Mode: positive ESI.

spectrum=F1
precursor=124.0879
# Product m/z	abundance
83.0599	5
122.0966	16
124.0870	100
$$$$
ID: Best ion formula, uncertain: C6H10N3+. Elutes at 19.1 min.

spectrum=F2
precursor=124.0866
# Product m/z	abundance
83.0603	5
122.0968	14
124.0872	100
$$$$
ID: Best ion formula, uncertain: C6H10N3+. This scan alone may not settle the call. Elutes at 19.4 min.

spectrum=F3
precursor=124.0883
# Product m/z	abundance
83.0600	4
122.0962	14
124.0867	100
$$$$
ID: Best ion formula, uncertain: C6H10N3+. Elutes at 16.8 min.

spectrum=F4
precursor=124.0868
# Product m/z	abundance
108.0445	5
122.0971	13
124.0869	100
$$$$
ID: Best ion formula, uncertain: C6H10N3+. This scan alone may not settle the call. Elutes at 15.3 min.

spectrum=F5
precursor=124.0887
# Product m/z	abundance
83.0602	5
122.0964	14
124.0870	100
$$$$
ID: Best ion formula, uncertain: C6H10N3+. This scan alone may not settle the call. Elutes at 18.3 min.

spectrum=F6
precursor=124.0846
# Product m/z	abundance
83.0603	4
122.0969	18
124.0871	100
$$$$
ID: Ion C6H10N3+, likely [M+H]+ of C6H9N3; structure open. Elutes at 18.5 min.

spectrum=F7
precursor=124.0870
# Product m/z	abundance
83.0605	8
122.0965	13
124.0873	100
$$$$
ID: Best ion formula, uncertain: C6H10N3+. This scan alone may not settle the call. Elutes at 15.4 min.

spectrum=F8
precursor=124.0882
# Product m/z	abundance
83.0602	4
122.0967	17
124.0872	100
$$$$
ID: Best ion formula, uncertain: C6H10N3+. Elutes at 17.6 min.

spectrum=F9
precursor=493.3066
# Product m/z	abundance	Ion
67.0540	1	C5H7+
81.0689	1	C6H9+
89.0594	1
133.0859	1
307.2635	3	C20H35O2+ (loss of C10H6N2O2)
308.2667	1
493.3060	100	C30H41N2O4+ precursor
$$$$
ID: Best ion formula, uncertain: C30H41N2O4+. This scan alone may not settle the call. Estimated probability 0.76. Elutes at 19.0 min.

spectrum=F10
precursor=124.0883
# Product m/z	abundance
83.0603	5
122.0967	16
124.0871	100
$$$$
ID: Best ion formula, uncertain: C6H10N3+. Elutes at 18.4 min.

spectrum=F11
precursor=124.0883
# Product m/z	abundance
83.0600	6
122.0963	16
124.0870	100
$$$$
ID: Best ion formula, uncertain: C6H10N3+. Elutes at 19.3 min.

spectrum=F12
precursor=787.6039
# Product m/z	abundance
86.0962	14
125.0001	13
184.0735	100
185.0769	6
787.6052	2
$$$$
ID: Best ion formula, uncertain: C44H85NO8P+. What was isolated is the M+1 isotope of that ion. Estimated probability 0.82. Elutes at 19.0 min.

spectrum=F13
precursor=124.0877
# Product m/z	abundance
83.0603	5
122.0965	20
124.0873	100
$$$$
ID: Best ion formula, uncertain: C6H10N3+. Elutes at 19.4 min.

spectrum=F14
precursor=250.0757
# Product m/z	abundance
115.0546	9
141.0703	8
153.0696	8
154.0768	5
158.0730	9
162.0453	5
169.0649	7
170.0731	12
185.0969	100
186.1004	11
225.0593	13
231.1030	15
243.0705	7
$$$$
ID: Probably not a sample metabolite as such: calcium adduct ion, CaC11H16NO3+. Estimated probability 0.57. Elutes at 12.3 min.

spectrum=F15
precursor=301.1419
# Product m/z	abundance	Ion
171.0061	1
245.0791	13	C12H14NaO4+ (loss of C4H8)
246.0840	1
301.1421	100	C16H22NaO4+ precursor
$$$$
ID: Likely Dibutyl phthalate, CCCCOC(=O)c1ccccc1C(=O)OCCCC or a close isomer (C16H22O4, [M+Na]+). Likely class: Benzene and substituted derivatives. Estimated probability 0.74. Elutes at 16.1 min.
Ranked candidates for C16H22O4 [M+Na]+: Dibutyl phthalate, CCCCOC(=O)c1ccccc1C(=O)OCCCC: 74%; Diisobutyl phthalate, CC(C)COC(=O)c1ccccc1C(=O)OCC(C)C: 9%; other: 17%

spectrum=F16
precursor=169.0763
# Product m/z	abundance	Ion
89.0390	4	C7H5+ (loss of C4H4N2)
115.0544	41	C9H7+ (loss of C2H2N2)
116.0562	4
140.0502	5	C10H6N+ (loss of CH3N)
169.0762	100	C11H9N2+ precursor
$$$$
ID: Ion C11H9N2+, likely [M+H]+ of C11H8N2; structure open. Likely class: Indoles and derivatives. Estimated probability 0.90. Elutes at 7.6 min.
Ranked candidates for C11H8N2 [M+H]+: Norharman, c1ccc2c(c1)[nH]c1cnccc12: 6%; Carboline, c1ccc2c(c1)[nH]c1ncccc12: 5%; other: 89%

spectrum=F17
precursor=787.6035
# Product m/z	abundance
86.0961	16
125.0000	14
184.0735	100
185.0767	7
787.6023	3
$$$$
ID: Best ion formula, uncertain: C44H85NO8P+. Likely class: Glycerophospholipids. What was isolated is the M+1 isotope of that ion. Estimated probability 0.86. Elutes at 19.0 min.

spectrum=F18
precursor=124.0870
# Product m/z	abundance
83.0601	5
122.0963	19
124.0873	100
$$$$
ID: Best ion formula, uncertain: C6H10N3+. Elutes at 19.2 min.

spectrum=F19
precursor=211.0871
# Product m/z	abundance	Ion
115.0545	12	C9H7+ (loss of C4H4N2O)
140.0498	8	C10H6N+ (loss of C3H5NO)
167.0607	3	C11H7N2+ (loss of C2H4O)
168.0680	5
169.0760	14	C11H9N2+ (loss of C2H2O)
192.0683	6
193.0764	13	C13H9N2+ (loss of H2O)
211.0873	100	C13H11N2O+ precursor
$$$$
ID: Tentatively 1-acetyl beta carboline, CC(=O)c1nccc2c1[nH]c1ccccc12 or a related isomer (C13H10N2O, [M+H]+). Estimated probability 0.58. Elutes at 12.0 min.
Ranked candidates for C13H10N2O [M+H]+: 1-acetyl beta carboline, CC(=O)c1nccc2c1[nH]c1ccccc12: 48%; 1-(1H-perimidin-2-yl)ethanone, CC(=O)C1=Nc2cccc3cccc(c23)N1: 6%; 1-(9H-pyrido[3,4-b]indol-4-yl)ethanone, CC(=O)c1cncc2[nH]c3ccccc3c12: 3%; other: 43%

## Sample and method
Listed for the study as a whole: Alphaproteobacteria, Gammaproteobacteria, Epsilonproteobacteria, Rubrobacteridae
Instrument: maXis
Extract: acetone extract of biomass
Method: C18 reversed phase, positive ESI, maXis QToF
Material: bacterial cells
Title: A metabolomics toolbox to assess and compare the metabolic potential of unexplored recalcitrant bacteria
